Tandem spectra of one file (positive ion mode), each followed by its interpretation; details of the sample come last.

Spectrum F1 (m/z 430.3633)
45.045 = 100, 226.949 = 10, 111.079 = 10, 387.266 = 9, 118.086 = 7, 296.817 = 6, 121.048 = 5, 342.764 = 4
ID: Small ions: 118.086 C5H12NO2+. Tentative formulas, best first: C23H48N3O4+ (63% of fragment height).

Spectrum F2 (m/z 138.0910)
138.091 = 100 = C8H12NO+ precursor, 121.088 = 43 = C8H11N+•, 121.073 = 13, 80.048 = 11, 94.065 = 9 = C6H8N+, 123.066 = 6, 51.022 = 5 = C4H3+, 53.036 = 4, 95.074 = 3, 120.082 = 3, 110.090 = 1
ID: Best ion formula, uncertain: C8H12NO+. The call may need more than this one scan.
Ranked candidates for C8H12NO [M]+: 1-hydroxy-3,4,5-trimethylpyridin-1-ium, Cc1c[n+](O)cc(C)c1C (7%); 1-hydroxy-2,4,6-trimethylpyridin-1-ium, Cc1cc(C)[n+](O)c(C)c1 (5%); CCc1ccc(C)[n+](O)c1 (in silico) (4%); 1-hydroxy-2,3,6-trimethylpyridin-1-ium, Cc1ccc(C)[n+](O)c1C (3%); 1-hydroxy-2,3,4-trimethylpyridin-1-ium, Cc1cc[n+](O)c(C)c1C (3%); not listed (78%)

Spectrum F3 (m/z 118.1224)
59.073 = 100, 58.065 = 69 = C3H8N+, 44.050 = 18 = C2H6N+, 72.081 = 13 = C4H10N+, 118.121 = 7, 45.034 = 7 = C2H5O+, 100.112 = 5 = C6H14N+, 74.097 = 4
ID: [M+H]+ of C6H15NO, probably N,N-Diethylethanolamine, CCN(CC)CCO. Likely class: Organonitrogen compounds.
Ranked candidates for C6H15NO [M+H]+: N,N-Diethylethanolamine, CCN(CC)CCO (80%); not listed (20%)

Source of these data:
Organism: Homo sapiens
Mass spectrometer: 6545 Q-TOF LC/MS
Project: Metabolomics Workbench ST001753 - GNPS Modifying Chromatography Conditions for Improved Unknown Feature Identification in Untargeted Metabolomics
